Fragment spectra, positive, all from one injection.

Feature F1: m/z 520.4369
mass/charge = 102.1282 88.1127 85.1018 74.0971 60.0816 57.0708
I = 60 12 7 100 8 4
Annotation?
Main product ions: 85.1018 C6H13+, 57.0708 C4H9+. Best ion formula, uncertain: C32H58NO4+. The spectrum may be mixed. RT = 903 s Energy setting: 30.

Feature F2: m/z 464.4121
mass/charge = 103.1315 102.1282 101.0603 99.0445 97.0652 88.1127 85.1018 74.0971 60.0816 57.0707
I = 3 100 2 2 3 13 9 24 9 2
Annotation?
Small ions: 102.1282 C6H16N+, 88.1127 C5H14N+, 85.1018 C6H13+, 74.0971 C4H12N+. No formula scored well. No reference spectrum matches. The spectrum may be mixed. RT = 904 s Energy setting: 30.

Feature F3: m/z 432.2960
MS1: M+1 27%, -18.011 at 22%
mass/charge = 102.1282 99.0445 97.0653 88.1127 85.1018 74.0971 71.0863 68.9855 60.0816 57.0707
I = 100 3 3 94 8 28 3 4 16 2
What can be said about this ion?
Best ion formula, uncertain: C22H42NO7+. RT = 903 s Energy setting: 30.

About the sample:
Species: Homo sapiens
Acquired on: Thermo Q Exactive Orbitrap
Preparation in this study: Cells scraped, lipids extracted with methanol/MTBE/water, upper phase dried; reversed-phase C18 LC on Thermo Q Exactive Orbitrap with positive/negative polarity switching.
Material: pancreatic cancer cells
Strain: MiaPaCa-2
Extract: methanol/MTBE/water lipid extraction (upper MTBE phase)
This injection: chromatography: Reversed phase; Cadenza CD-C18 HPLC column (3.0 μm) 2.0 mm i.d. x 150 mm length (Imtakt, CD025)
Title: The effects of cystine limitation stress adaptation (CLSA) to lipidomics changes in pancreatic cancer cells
